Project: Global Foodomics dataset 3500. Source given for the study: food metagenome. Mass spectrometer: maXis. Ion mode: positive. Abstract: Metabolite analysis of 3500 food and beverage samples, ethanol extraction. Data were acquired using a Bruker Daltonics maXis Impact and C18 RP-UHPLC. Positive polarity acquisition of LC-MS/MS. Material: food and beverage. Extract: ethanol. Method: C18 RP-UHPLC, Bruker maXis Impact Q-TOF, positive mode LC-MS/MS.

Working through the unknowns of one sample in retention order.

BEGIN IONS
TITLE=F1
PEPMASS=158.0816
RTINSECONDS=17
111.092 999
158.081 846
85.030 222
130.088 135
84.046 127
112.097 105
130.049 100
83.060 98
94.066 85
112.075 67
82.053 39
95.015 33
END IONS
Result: Ion formula probably C7H12NO3+. This ion alone may not settle the call.

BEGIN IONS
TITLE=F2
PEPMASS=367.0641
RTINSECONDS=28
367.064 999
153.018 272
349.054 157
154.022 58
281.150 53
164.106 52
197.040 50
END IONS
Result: Likely Theogallin, O=C(OC1CC(O)(C(=O)O)CC(O)C1O)c1cc(O)c(O)c(O)c1 (C14H16O10, [M+Na]+). Class: Organooxygen compounds. Estimated probability 0.73.
Assigned peaks: 367.064 precursor | 349.054 C14H14NaO9+ (loss of H2O) | 153.018 C7H5O4+ (piece *C(=O)c1cc(O)c(O)c(O)c1)
Candidates for C14H16O10 [M+Na]+, with the chance of each: Theogallin, O=C(OC1CC(O)(C(=O)O)CC(O)C1O)c1cc(O)c(O)c(O)c1 0.73 | 4-O-Galloylquinic acid, O=C(OC1C(O)CC(O)(C(=O)O)CC1O)c1cc(O)c(O)c(O)c1 0.15 | other 0.12

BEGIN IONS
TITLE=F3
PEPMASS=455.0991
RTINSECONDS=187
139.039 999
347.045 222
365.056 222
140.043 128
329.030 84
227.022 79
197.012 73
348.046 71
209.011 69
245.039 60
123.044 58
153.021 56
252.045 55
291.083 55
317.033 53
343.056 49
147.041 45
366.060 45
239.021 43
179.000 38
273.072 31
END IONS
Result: By mass alone: 139.039 C7H7O3+, 123.044 C7H7O2+. No formula scored well. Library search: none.

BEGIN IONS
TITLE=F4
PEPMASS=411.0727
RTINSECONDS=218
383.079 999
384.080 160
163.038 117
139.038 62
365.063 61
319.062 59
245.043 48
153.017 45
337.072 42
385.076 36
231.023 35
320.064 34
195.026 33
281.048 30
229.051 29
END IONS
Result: Mass differences fit CO to 383.079. Ranked ion formulas (unconfirmed): C20H13F2N4O2S+ 0.81. Assuming C20H13F2N4O2S+: main product ions: 383.079 C19H13F2N4OS+, 319.062 C17H8FN4O2+, 245.043 C17H9S+, 153.017 C8H6FS+. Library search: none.

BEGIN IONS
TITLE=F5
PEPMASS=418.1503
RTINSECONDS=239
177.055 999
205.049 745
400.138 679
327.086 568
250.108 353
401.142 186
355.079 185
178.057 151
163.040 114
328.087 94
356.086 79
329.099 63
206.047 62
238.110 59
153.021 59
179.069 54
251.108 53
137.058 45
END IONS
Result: [M+H]+ of C21H23NO8; best candidate, uncertain: CCN1C(=O)CCC1c1c(O)cc(O)c2c1OC(c1cc(O)c(O)c(O)c1)C(O)C2. Class: Flavonoids. Estimated probability 0.66.
Assigned peaks: 327.086 C18H15O6+ (loss of C3H9NO2) | 251.108 C17H15O2+ | 250.108 C13H16NO4+ | 205.049 C11H9O4+ | 177.055 C10H9O3+ | 163.040 C9H7O3+
Candidates for C21H23NO8 [M+H]+, with the chance of each: CCN1C(=O)CCC1c1c(O)cc(O)c2c1OC(c1cc(O)c(O)c(O)c1)C(O)C2 0.66 | other 0.34

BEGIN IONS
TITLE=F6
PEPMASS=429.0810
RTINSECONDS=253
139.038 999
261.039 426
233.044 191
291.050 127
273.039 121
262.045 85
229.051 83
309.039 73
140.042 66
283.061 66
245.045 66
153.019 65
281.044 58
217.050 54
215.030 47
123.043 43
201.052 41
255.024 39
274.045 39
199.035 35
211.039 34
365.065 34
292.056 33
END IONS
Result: Ranked ion formulas (unconfirmed): C16H18ClN4O8+ 0.09. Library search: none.

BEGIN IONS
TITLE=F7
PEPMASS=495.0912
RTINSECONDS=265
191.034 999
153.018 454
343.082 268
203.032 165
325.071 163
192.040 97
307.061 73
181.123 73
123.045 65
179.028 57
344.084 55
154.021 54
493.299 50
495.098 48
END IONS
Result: By mass alone: 123.045 C7H7O2+. No formula scored well. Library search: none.

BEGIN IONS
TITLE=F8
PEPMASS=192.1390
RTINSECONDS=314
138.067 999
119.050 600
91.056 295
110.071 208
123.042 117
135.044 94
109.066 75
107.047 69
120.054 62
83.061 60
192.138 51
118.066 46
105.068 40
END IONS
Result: Ion formula probably C12H18NO+. Some main peaks are unassigned, so the spectrum may be mixed.

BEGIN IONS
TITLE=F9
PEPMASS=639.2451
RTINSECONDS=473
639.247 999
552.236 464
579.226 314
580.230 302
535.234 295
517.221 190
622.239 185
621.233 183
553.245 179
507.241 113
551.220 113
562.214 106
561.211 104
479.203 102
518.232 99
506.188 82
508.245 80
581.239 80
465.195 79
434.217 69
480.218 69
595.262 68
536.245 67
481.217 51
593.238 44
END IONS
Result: Ion C35H35N4O8+, likely [M+H]+ of C35H34N4O8; structure open.

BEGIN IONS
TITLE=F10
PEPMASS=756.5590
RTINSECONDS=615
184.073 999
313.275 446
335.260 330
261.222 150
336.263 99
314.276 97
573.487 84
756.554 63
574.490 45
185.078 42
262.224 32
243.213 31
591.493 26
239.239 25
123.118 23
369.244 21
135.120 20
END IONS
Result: Likely the lipid PC 34:3 (C42H78NO8P, [M+H]+). Estimated probability 0.76.
Assigned peaks: 756.554 precursor | 335.260 C21H35O3+ | 313.275 C19H37O3+ | 261.222 C18H29O+ | 184.073 C5H15NO4P+

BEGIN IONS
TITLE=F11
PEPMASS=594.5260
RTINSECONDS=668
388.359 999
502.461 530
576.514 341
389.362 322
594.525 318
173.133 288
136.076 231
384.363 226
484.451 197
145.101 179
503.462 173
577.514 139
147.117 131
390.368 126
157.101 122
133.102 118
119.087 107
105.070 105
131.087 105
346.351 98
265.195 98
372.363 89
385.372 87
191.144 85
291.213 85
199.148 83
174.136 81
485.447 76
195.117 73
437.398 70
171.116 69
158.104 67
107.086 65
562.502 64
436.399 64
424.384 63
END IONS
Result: By mass alone: 173.133 C13H17+, 157.101 C12H13+, 147.117 C11H15+, 145.101 C11H13+, 136.076 C8H10NO+, 133.102 C10H13+, 107.086 C8H11+, 105.070 C8H9+. Commonly read as 136.076 (tyrosine immonium), though other structures fit. No formula scored well. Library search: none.
